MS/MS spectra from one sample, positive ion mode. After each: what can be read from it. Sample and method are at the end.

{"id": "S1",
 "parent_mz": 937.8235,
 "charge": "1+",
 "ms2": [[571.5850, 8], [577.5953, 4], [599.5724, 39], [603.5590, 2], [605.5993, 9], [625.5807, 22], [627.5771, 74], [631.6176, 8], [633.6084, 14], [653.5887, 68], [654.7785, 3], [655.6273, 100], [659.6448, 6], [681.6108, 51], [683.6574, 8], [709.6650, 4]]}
Likely formula C59H110O6 ([M+Na]+, ion C59H110NaO6+). A better scan would help confirm this. Eluted at 29.1 min.
Annotated peaks: m/z 571.5850 C40H75O+ | m/z 577.5953 C39H77O2+ | m/z 625.5807 C39H77O5+ | m/z 655.6273 C41H83O5+ | m/z 683.6574 C43H87O5+

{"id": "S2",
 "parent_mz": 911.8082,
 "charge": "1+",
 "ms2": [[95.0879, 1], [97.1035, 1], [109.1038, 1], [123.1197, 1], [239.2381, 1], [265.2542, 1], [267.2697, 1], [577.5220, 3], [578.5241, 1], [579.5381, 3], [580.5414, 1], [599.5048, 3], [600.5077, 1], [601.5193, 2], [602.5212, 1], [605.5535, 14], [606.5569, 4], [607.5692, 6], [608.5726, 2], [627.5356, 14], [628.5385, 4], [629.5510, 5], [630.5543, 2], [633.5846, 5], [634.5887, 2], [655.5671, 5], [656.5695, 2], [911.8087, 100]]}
Likely formula C57H108O6 ([M+Na]+, ion C57H108NaO6+). Eluted at 29.2 min.
Annotated peaks: m/z 239.2381 C16H31O+ | m/z 265.2542 C18H33O+ | m/z 267.2697 C18H35O+ | m/z 579.5381 C37H71O4+ | m/z 599.5048 C37H68NaO4+ | m/z 601.5193 C37H70NaO4+ | m/z 627.5356 C39H72NaO4+ | m/z 629.5510 C39H74NaO4+ | m/z 655.5671 C41H76NaO4+ | m/z 911.8087 precursor

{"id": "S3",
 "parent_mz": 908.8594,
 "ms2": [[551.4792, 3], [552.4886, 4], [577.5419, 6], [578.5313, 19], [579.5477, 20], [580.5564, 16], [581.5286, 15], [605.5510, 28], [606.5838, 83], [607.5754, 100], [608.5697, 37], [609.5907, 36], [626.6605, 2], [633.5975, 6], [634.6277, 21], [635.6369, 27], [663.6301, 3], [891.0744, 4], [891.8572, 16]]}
Composition C57H112NO6+; not identified further. The selected precursor is its M+2 isotope peak. Eluted at 29.2 min.

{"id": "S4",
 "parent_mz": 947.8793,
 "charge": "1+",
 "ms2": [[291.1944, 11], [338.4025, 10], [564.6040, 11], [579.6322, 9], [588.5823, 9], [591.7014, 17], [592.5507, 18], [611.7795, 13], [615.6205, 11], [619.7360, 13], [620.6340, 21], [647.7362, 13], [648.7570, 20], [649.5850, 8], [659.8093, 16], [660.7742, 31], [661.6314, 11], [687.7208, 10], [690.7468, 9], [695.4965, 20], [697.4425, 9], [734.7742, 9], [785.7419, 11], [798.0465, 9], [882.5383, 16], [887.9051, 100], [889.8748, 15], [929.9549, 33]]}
Tentative composition C59H115N2O6+. This ion alone may not settle the call. Eluted at 29.2 min.

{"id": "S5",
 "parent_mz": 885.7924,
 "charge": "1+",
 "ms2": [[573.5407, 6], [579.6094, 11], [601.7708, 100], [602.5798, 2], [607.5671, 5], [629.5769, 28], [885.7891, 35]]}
Composition C55H106NaO6+; not identified further. A better scan would help confirm this. Much of the strong signal is not assigned to this ion. Eluted at 29.2 min.

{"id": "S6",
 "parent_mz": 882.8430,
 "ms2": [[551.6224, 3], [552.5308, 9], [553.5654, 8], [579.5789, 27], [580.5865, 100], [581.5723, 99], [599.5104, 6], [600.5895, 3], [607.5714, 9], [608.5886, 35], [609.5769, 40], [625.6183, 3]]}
Tentative composition C55H110NO6+. The selected precursor is its M+2 isotope peak. Eluted at 29.2 min.

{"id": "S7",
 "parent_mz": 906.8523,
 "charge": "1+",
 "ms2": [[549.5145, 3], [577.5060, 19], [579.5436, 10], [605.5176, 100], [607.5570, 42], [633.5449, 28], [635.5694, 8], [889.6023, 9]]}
Composition C57H112NO6+; not identified further. Much of the strong signal is not assigned to this ion. Eluted at 29.3 min.

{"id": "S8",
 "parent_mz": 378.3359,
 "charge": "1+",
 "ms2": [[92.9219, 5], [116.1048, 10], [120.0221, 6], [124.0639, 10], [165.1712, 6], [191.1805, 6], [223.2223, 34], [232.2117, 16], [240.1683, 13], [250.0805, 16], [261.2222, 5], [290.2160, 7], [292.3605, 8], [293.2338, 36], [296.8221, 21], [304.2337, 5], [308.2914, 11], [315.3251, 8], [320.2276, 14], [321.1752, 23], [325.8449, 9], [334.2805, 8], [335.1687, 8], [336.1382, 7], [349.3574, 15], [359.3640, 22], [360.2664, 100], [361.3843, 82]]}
Composition C22H45NNaO2+; not identified further. This ion alone may not settle the call. Much of the strong signal is not assigned to this ion. Eluted at 29.3 min.

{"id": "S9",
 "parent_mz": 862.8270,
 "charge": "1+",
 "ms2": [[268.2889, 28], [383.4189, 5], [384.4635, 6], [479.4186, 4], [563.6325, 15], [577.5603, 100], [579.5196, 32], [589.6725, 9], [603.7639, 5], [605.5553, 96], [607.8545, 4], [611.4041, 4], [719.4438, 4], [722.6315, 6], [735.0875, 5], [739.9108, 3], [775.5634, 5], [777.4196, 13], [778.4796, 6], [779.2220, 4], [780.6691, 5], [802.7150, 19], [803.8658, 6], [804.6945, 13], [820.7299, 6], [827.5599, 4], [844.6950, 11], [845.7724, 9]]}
Tentative composition C55H108NO5+. Eluted at 29.4 min.
Annotated peaks: m/z 577.5603 C38H73O3+ | m/z 605.5553 C39H73O4+

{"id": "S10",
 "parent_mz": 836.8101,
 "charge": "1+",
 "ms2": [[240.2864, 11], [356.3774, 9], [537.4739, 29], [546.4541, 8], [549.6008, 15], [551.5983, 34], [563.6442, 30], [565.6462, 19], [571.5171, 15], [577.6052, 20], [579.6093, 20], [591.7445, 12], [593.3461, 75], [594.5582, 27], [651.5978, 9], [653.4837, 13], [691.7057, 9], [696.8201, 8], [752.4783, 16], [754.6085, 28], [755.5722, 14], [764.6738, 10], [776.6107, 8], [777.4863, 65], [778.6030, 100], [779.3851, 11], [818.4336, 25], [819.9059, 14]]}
Tentative composition C53H106NO5+. Eluted at 29.4 min.

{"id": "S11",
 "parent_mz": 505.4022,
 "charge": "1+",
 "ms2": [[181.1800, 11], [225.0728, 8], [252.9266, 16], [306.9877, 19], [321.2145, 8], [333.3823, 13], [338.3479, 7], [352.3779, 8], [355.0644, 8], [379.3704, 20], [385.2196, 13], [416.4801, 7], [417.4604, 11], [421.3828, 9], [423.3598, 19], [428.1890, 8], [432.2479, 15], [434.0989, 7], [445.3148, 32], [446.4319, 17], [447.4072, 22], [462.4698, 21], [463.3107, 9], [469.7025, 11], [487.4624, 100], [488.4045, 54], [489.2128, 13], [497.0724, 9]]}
Tentative composition C30H53N2O4+. A better scan would help confirm this. Much of the strong signal is not assigned to this ion. Eluted at 29.4 min.

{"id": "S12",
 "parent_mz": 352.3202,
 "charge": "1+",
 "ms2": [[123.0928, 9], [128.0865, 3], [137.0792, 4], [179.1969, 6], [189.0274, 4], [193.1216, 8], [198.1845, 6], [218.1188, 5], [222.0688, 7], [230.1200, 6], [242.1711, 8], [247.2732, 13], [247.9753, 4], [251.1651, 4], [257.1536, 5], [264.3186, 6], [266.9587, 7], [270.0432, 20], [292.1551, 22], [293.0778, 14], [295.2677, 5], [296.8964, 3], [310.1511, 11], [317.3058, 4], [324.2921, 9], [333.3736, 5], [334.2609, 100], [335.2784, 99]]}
Tentative composition C20H43NNaO2+. This ion alone may not settle the call. Much of the strong signal is not assigned to this ion. Eluted at 29.4 min.

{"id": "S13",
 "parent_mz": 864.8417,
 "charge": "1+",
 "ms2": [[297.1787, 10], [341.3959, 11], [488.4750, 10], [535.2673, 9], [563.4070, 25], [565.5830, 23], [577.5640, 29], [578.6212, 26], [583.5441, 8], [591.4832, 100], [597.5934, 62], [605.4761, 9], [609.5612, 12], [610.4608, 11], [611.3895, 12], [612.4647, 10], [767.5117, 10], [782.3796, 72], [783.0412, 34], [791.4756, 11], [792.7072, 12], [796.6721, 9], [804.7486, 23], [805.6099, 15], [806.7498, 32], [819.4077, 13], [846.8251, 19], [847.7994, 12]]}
Tentative composition C55H110NO5+. Eluted at 29.4 min.

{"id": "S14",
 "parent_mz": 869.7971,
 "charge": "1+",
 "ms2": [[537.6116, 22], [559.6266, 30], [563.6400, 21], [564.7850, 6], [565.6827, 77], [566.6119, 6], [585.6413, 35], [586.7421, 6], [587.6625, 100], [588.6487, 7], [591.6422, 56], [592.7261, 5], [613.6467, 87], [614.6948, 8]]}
Tentative composition C55H106NaO5+. This ion alone may not settle the call. Eluted at 29.4 min.

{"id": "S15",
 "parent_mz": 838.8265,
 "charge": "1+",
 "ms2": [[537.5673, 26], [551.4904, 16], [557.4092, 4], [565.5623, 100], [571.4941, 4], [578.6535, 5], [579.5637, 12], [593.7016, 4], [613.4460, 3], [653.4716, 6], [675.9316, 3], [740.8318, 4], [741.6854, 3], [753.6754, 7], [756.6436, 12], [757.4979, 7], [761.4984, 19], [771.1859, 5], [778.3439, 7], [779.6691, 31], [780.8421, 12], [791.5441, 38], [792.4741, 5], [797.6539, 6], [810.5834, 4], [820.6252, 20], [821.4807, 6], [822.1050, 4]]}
Tentative composition C53H108NO5+. Eluted at 29.5 min.

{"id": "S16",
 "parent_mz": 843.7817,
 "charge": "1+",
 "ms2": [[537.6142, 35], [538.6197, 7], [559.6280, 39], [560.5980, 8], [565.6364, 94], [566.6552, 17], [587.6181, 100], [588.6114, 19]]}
Tentative composition C53H104NaO5+. This ion alone may not settle the call. Eluted at 29.5 min.

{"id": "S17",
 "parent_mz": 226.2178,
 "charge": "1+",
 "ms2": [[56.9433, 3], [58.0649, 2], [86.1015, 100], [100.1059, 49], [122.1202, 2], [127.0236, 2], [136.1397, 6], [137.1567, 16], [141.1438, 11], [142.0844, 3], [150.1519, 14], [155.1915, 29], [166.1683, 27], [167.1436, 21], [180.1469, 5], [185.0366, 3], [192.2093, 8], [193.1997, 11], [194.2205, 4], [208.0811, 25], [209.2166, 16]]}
Tentative composition C14H28NO+. A better scan would help confirm this. Much of the strong signal is not assigned to this ion. Eluted at 29.6 min.

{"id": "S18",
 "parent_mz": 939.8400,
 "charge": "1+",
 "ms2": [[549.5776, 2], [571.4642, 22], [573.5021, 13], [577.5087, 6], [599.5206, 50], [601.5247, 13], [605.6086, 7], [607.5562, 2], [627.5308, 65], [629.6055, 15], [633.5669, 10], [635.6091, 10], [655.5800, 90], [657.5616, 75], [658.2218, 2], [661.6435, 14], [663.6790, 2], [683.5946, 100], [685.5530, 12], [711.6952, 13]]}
Tentative composition C59H112NaO6+. A better scan would help confirm this. Eluted at 29.6 min.

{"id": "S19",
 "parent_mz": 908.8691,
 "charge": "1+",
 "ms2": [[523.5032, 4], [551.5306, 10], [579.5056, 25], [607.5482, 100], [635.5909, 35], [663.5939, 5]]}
Tentative composition C57H114NO6+. Eluted at 29.6 min.

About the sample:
Sample origin: Homo sapiens
MS platform: LTQ Orbitrap Velos
Preparation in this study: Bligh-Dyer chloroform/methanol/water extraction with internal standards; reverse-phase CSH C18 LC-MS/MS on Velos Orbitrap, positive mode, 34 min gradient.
Run details: treatment: viral protein NSP8 plasmid; time: 48 h; material: cells; strain: HEK293T
Project: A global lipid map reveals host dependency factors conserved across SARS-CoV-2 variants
